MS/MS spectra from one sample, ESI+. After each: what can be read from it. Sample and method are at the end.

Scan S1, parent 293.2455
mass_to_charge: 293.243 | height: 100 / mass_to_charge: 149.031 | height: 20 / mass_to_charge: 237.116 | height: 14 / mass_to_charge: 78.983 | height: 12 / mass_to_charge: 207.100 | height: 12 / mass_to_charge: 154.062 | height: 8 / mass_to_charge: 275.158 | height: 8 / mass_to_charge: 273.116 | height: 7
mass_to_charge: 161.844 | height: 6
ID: Ion formula C17H34NaO2+; adduct and structure open. Another ion of the same compound would help confirm this. It comes off at 11.6 min.

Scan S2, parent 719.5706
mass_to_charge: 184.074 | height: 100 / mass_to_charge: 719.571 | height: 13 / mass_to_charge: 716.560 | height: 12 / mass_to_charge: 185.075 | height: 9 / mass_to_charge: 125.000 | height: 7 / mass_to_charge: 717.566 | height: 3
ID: Likely formula C39H79N2O7P ([M+H]+, ion C39H80N2O7P+). Confidence 0.90. It comes off at 11.8 min.
Annotated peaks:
  125.000 C2H6O4P+
  184.074 C5H15NO4P+
  719.571 C39H80N2O7P+ (precursor)

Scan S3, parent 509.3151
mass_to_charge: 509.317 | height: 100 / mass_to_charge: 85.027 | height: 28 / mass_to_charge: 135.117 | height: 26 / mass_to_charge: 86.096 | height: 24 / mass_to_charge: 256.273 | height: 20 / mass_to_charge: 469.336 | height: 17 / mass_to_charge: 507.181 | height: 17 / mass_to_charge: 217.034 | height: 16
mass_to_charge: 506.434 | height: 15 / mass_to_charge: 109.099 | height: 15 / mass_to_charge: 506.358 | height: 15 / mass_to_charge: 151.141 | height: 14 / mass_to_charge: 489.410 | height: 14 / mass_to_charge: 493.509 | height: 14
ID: Small ions: 135.117 C10H15+, 86.096 C5H12N+. It comes off at 11.9 min.

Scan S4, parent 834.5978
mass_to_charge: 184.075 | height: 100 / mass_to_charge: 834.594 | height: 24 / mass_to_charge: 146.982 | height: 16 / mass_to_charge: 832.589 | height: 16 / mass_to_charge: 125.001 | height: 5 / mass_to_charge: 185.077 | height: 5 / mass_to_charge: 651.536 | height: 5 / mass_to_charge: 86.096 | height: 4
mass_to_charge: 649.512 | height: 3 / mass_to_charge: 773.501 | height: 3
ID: Best ion formula, uncertain: C48H85NO8P+. This scan alone may not settle the call. It comes off at 12.1 min.

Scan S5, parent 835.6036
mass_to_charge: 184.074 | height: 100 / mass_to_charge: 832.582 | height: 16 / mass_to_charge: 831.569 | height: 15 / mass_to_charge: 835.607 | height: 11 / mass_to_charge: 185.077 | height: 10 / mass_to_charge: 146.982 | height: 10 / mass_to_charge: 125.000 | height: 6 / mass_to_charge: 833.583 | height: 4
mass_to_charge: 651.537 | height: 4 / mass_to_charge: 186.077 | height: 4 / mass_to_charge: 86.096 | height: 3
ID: Likely the lipid PC 40:6 (C48H84NO8P, [M+H]+). The selected precursor is its M+1 isotope peak. Confidence 0.76. It comes off at 12.4 min.

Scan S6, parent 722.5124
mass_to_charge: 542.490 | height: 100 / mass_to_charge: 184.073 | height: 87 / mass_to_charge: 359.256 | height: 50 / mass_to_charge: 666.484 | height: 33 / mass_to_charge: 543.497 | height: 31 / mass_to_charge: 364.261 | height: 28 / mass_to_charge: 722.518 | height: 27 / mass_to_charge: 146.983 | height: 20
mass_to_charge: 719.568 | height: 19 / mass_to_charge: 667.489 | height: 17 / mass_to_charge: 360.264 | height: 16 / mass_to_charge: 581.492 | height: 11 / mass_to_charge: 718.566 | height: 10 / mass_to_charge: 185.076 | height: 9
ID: Ion formula C41H73NO7P+; adduct and structure open. It comes off at 12.5 min.

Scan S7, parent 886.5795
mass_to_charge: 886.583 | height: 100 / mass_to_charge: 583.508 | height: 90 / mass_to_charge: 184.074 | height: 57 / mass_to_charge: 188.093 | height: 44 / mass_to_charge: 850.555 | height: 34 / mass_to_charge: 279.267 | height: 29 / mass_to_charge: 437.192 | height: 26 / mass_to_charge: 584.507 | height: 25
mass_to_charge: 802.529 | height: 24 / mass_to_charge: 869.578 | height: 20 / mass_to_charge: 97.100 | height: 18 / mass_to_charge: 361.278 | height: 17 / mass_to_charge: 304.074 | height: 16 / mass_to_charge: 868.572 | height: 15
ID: Best ion formula, uncertain: C47H85NO12P+. Another ion of the same compound would help confirm this. Confidence 0.50. It comes off at 12.6 min.
Annotated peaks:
  97.100 C7H13+
  184.074 C5H15NO4P+
  188.093 C8H14NO4+
  279.267 C19H35O+
  304.074 C15H15NO4P+
  361.278 C26H35N+•
  437.192 C19H34O9P+
  583.508 C39H67O3+
  868.572 C47H83NO11P+ (H2O lost)
  869.578 C47H84NO11P+•
  886.583 C47H85NO12P+ (precursor)

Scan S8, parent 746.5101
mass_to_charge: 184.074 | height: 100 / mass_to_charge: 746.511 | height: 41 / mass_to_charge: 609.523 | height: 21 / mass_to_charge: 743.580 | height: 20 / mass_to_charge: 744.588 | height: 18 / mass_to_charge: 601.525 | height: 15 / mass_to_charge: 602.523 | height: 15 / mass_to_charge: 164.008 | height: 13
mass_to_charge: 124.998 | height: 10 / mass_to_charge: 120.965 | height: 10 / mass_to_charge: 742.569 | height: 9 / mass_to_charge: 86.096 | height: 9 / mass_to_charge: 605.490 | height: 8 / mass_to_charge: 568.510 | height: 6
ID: Best ion formula, uncertain: C43H73NO7P+. This scan alone may not settle the call. Confidence 0.70. It comes off at 13.4 min.
Annotated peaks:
  86.096 C5H12N+
  184.074 C5H15NO4P+
  568.510 C38H66NO2+ (C5H7O5P lost)
  609.523 C41H69O3+ (C2H4NO4P lost)
  746.511 C43H73NO7P+ (precursor)

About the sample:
Sample origin: Homo sapiens
MS platform: maXis 4G
Preparation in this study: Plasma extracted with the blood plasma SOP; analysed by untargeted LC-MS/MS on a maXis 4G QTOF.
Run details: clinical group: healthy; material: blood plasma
Data set: Nobel twin study blood plasma
MassIVE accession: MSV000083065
